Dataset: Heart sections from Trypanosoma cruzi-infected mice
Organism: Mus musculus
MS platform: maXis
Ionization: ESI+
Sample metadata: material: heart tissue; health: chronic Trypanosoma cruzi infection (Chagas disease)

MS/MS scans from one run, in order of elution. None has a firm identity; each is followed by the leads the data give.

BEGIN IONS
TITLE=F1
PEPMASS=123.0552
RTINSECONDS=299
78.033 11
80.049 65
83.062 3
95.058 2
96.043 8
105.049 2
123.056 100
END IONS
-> [M+H]+ of C6H6N2O, probably Nicotinamide, NC(=O)c1cccnc1. Estimated probability 0.90.
Peak formulas, by exact mass: 123.056 precursor | 96.043 C5H6NO+ (loss of HCN) | 80.049 C5H6N+ (loss of HNCO) | 78.033 C5H4N+ (loss of CH3NO)
Chance of each structure for C6H6N2O [M+H]+: Nicotinamide, NC(=O)c1cccnc1 (0.90) | not listed (0.10)

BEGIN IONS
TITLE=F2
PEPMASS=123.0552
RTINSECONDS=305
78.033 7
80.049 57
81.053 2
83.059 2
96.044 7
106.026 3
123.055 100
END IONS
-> [M+H]+ of C6H6N2O, probably Nicotinamide, NC(=O)c1cccnc1. Class: Pyridines and derivatives. Estimated probability 0.90.
Peak formulas, by exact mass: 123.055 precursor | 96.044 C5H6NO+ (loss of HCN) | 80.049 C5H6N+ (loss of HNCO) | 78.033 C5H4N+ (loss of CH3NO)
Chance of each structure for C6H6N2O [M+H]+: Nicotinamide, NC(=O)c1cccnc1 (0.90) | not listed (0.10)

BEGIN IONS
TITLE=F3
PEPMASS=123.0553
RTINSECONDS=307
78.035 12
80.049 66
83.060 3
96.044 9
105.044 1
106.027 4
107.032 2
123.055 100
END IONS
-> [M+H]+ of C6H6N2O, probably Nicotinamide, NC(=O)c1cccnc1. Class: Pyridines and derivatives. Estimated probability 0.90.
Peak formulas, by exact mass: 123.055 precursor | 96.044 C5H6NO+ (loss of HCN) | 80.049 C5H6N+ (loss of HNCO) | 78.035 C5H4N+ (loss of CH3NO)
Chance of each structure for C6H6N2O [M+H]+: Nicotinamide, NC(=O)c1cccnc1 (0.90) | not listed (0.10)

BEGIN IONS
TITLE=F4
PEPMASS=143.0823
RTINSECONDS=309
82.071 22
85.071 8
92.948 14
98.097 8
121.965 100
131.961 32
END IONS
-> Tentative composition C6H11N2O2+. Some main peaks are unassigned, so the spectrum may be mixed.

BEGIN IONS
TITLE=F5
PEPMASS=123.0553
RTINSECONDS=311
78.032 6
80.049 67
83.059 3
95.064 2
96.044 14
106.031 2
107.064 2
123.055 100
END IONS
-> [M+H]+ of C6H6N2O, probably Nicotinamide, NC(=O)c1cccnc1. Class: Pyridines and derivatives. Estimated probability 0.90.
Peak formulas, by exact mass: 123.055 precursor | 96.044 C5H6NO+ (loss of HCN) | 80.049 C5H6N+ (loss of HNCO) | 78.032 C5H4N+ (loss of CH3NO)
Chance of each structure for C6H6N2O [M+H]+: Nicotinamide, NC(=O)c1cccnc1 (0.90) | not listed (0.10)

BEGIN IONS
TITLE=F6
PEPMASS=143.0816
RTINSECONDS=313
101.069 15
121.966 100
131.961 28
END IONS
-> Tentative composition C6H11N2O2+. Some main peaks are unassigned, so the spectrum may be mixed.

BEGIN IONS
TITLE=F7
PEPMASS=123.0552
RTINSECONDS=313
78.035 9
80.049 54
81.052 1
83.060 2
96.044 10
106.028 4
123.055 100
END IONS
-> [M+H]+ of C6H6N2O, probably Nicotinamide, NC(=O)c1cccnc1. Class: Pyridines and derivatives. Estimated probability 0.90.
Peak formulas, by exact mass: 123.055 precursor | 106.028 C6H4NO+ (loss of NH3) | 96.044 C5H6NO+ (loss of HCN) | 80.049 C5H6N+ (loss of HNCO) | 78.035 C5H4N+ (loss of CH3NO)
Chance of each structure for C6H6N2O [M+H]+: Nicotinamide, NC(=O)c1cccnc1 (0.90) | not listed (0.10)

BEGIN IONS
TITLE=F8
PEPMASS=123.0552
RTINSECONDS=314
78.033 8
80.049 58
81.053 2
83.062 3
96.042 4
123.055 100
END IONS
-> [M+H]+ of C6H6N2O, probably Nicotinamide, NC(=O)c1cccnc1. Class: Pyridines and derivatives. Estimated probability 0.89.
Peak formulas, by exact mass: 123.055 precursor | 80.049 C5H6N+ (loss of HNCO) | 78.033 C5H4N+ (loss of CH3NO)
Chance of each structure for C6H6N2O [M+H]+: Nicotinamide, NC(=O)c1cccnc1 (0.89) | not listed (0.11)

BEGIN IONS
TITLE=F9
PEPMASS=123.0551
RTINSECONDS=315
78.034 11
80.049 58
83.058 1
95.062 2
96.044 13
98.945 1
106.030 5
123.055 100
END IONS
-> [M+H]+ of C6H6N2O, probably Nicotinamide, NC(=O)c1cccnc1. Class: Pyridines and derivatives. Estimated probability 0.90.
Peak formulas, by exact mass: 123.055 precursor | 106.030 C6H4NO+ (loss of NH3) | 96.044 C5H6NO+ (loss of HCN) | 80.049 C5H6N+ (loss of HNCO) | 78.034 C5H4N+ (loss of CH3NO)
Chance of each structure for C6H6N2O [M+H]+: Nicotinamide, NC(=O)c1cccnc1 (0.90) | not listed (0.10)

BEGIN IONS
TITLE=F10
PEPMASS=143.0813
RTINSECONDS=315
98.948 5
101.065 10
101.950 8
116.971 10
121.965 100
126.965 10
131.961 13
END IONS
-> The ion is C6H11N2O2+. A better scan would help confirm this. Some main peaks are unassigned, so the spectrum may be mixed.

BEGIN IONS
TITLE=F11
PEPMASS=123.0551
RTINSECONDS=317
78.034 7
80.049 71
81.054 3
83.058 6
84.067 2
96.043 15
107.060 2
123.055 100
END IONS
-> [M+H]+ of C6H6N2O, probably Nicotinamide, NC(=O)c1cccnc1. Class: Pyridines and derivatives. Estimated probability 0.89.
Peak formulas, by exact mass: 123.055 precursor | 96.043 C5H6NO+ (loss of HCN) | 80.049 C5H6N+ (loss of HNCO) | 78.034 C5H4N+ (loss of CH3NO)
Chance of each structure for C6H6N2O [M+H]+: Nicotinamide, NC(=O)c1cccnc1 (0.89) | not listed (0.11)

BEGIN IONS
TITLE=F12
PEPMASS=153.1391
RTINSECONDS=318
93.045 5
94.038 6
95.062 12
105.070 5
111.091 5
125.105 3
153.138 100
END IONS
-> The ion is C9H17N2+. A better scan would help confirm this.

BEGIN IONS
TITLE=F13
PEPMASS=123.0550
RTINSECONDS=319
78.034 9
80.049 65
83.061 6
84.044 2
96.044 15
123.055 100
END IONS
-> [M+H]+ of C6H6N2O, probably Nicotinamide, NC(=O)c1cccnc1. Class: Pyridines and derivatives. Estimated probability 0.89.
Peak formulas, by exact mass: 123.055 precursor | 96.044 C5H6NO+ (loss of HCN) | 80.049 C5H6N+ (loss of HNCO) | 78.034 C5H4N+ (loss of CH3NO)
Chance of each structure for C6H6N2O [M+H]+: Nicotinamide, NC(=O)c1cccnc1 (0.89) | not listed (0.11)

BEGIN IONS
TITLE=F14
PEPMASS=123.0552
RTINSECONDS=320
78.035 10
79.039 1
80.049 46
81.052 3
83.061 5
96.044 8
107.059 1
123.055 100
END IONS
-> [M+H]+ of C6H6N2O, probably Nicotinamide, NC(=O)c1cccnc1. Class: Pyridines and derivatives. Estimated probability 0.89.
Peak formulas, by exact mass: 123.055 precursor | 96.044 C5H6NO+ (loss of HCN) | 80.049 C5H6N+ (loss of HNCO) | 78.035 C5H4N+ (loss of CH3NO)
Chance of each structure for C6H6N2O [M+H]+: Nicotinamide, NC(=O)c1cccnc1 (0.89) | not listed (0.11)

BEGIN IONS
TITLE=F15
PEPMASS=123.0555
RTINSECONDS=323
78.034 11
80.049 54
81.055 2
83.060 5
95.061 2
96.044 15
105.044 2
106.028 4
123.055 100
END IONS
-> [M+H]+ of C6H6N2O, probably Nicotinamide, NC(=O)c1cccnc1. Estimated probability 0.90.
Peak formulas, by exact mass: 123.055 precursor | 106.028 C6H4NO+ (loss of NH3) | 96.044 C5H6NO+ (loss of HCN) | 80.049 C5H6N+ (loss of HNCO) | 78.034 C5H4N+ (loss of CH3NO)
Chance of each structure for C6H6N2O [M+H]+: Nicotinamide, NC(=O)c1cccnc1 (0.90) | not listed (0.10)

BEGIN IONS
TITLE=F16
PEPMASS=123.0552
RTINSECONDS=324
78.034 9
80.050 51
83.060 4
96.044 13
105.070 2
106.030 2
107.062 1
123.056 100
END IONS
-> [M+H]+ of C6H6N2O, probably Nicotinamide, NC(=O)c1cccnc1. Class: Pyridines and derivatives. Estimated probability 0.89.
Peak formulas, by exact mass: 123.056 precursor | 96.044 C5H6NO+ (loss of HCN) | 80.050 C5H6N+ (loss of HNCO) | 78.034 C5H4N+ (loss of CH3NO)
Chance of each structure for C6H6N2O [M+H]+: Nicotinamide, NC(=O)c1cccnc1 (0.89) | not listed (0.11)
